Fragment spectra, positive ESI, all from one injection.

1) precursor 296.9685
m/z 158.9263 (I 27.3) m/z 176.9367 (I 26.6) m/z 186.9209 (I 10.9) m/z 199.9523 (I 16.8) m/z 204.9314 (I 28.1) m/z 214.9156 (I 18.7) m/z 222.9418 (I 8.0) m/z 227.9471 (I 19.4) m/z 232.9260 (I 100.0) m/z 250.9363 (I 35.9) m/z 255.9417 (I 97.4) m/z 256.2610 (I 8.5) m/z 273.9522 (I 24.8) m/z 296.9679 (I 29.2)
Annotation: Reads as inorganic or metal-containing ion. RT 833 s.

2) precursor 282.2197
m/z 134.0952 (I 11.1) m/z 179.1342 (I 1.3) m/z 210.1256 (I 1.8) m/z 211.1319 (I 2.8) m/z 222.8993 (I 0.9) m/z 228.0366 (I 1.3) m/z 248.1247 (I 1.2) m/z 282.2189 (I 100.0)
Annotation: The ion is C20H28N+. This scan alone may not settle the call. RT 996 s.
Assigned peaks: m/z 282.2189 precursor; m/z 210.1256 C15H16N+ loss of C5H12; m/z 134.0952 C9H12N+
Chance of each structure for C20H27N [M+H]+: N-phenyl-4-(2,4,4-trimethylpentan-2-yl)aniline, CC(C)(C)CC(C)(C)c1ccc(Nc2ccccc2)cc1: 24%; other: 76%

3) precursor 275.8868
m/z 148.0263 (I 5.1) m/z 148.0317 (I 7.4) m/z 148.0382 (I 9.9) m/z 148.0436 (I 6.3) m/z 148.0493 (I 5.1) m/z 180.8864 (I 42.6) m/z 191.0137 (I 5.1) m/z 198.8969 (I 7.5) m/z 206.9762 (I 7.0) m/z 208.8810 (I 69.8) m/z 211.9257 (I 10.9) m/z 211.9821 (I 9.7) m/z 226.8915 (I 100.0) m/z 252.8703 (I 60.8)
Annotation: Reads as inorganic or metal-containing ion. RT 868 s.

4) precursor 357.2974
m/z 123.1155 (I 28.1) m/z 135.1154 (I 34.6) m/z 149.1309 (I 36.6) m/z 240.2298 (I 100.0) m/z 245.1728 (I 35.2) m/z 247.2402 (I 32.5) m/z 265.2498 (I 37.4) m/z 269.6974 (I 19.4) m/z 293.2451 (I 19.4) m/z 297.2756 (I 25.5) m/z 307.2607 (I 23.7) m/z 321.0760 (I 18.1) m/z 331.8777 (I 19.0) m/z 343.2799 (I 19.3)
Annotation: C21H41O4+; most likely C21H40O4 as [M+H]+. No structure assigned. RT 683 s.
Assigned peaks: m/z 307.2607 C20H35O2+ loss of CH6O2; m/z 297.2756 C19H37O2+ loss of C2H4O2; m/z 293.2451 C19H33O2+ loss of C2H8O2; m/z 265.2498 C18H33O+ loss of C3H8O3; m/z 247.2402 C18H31+; m/z 245.1728 C13H25O4+; m/z 149.1309 C11H17+; m/z 135.1154 C10H15+; m/z 123.1155 C9H15+

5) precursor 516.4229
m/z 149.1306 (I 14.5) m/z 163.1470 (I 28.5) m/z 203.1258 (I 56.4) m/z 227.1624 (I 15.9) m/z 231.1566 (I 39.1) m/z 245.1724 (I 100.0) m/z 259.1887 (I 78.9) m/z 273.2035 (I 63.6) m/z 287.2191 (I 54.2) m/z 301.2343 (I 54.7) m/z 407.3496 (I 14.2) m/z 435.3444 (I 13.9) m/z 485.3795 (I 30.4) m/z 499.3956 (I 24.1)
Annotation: Precursor loses NH3 to 499.3956, CH5N to 485.3795. Candidate ion formulas, none certain: C29H58NO6+ (73% of fragment height). Top candidate: [M+NH4]+ of C29H54O6. Under C29H58NO6+: fragment formulas: 499.3956 C29H55O6+, 485.3795 C28H53O6+, 301.2343 C17H33O4+, 287.2191 C16H31O4+, 273.2035 C15H29O4+, 259.1887 C14H27O4+, 245.1724 C13H25O4+, 231.1566 C12H23O4+, 227.1624 C13H23O3+, 203.1258 C10H19O4+, 163.1470 C12H19+, 149.1306 C11H17+. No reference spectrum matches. RT 726 s.

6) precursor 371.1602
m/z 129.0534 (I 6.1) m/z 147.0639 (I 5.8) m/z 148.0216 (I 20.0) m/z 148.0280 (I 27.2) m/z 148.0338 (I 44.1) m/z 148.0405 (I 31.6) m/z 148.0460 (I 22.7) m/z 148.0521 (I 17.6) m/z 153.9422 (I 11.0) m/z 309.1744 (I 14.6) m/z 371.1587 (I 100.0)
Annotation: Low-mass fragments fit 147.0639 C6H11O4+, 129.0534 C6H9O3+. Formula: undetermined. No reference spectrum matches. RT 745 s.

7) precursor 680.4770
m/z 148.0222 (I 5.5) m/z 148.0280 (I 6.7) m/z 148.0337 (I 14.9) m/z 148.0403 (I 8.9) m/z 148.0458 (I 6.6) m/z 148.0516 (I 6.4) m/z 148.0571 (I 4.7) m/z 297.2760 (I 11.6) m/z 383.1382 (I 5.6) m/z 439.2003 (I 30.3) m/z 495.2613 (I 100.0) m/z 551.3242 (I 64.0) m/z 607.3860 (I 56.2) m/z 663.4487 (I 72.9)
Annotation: Tentatively Tris(2,4-di-tert-butylphenyl)phosphate, CC(C)(C)c1ccc(OP(=O)(Oc2ccc(C(C)(C)C)cc2C(C)(C)C)Oc2ccc(C(C)(C)C)cc2C(C)(C)C)c(C(C)(C)C)c1 (C42H63O4P, [M+NH4]+). RT 816 s.
Assigned peaks: m/z 663.4487 C42H64O4P+ loss of NH3; m/z 607.3860 C38H56O4P+ loss of C4H11N; m/z 551.3242 C34H48O4P+; m/z 495.2613 C30H40O4P+; m/z 439.2003 C26H32O4P+; m/z 383.1382 C22H24O4P+
Chance of each structure for C42H63O4P [M+NH4]+: Tris(2,4-di-tert-butylphenyl)phosphate, CC(C)(C)c1ccc(OP(=O)(Oc2ccc(C(C)(C)C)cc2C(C)(C)C)Oc2ccc(C(C)(C)C)cc2C(C)(C)C)c(C(C)(C)C)c1: 69%; tris(3,5-ditert-butylphenyl) phosphate, CC(C)(C)c1cc(OP(=O)(Oc2cc(C(C)(C)C)cc(C(C)(C)C)c2)Oc2cc(C(C)(C)C)cc(C(C)(C)C)c2)cc(C(C)(C)C)c1: 4%; other: 27%

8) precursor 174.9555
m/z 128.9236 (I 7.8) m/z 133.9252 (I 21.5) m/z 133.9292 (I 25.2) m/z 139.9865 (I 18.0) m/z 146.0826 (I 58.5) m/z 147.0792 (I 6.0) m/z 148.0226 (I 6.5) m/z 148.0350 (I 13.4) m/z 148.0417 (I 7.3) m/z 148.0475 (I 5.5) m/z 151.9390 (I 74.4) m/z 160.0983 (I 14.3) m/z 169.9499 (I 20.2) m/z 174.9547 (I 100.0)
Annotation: Formula: undetermined. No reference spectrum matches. RT 836 s.

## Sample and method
Listed for the study as a whole: Synechococcus, environmental samples
MS platform: Orbitrap Fusion
Study design: Interlaboratory comparison of LC-MS analysis of marine dissolved organic matter and algal extracts. Samples include an algal extract, a marine DOM sample and dilutions of the algal extract in the marine DOM matrix, measured in positive mode.
Preparation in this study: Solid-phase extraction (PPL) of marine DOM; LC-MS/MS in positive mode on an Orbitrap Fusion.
Material: algal extract diluted in marine DOM
Method: positive mode MS2, Orbitrap Fusion
Title: DOM Interlab-LCMS 2021 - lab20
Keywords: DOM, Inter-Lab study
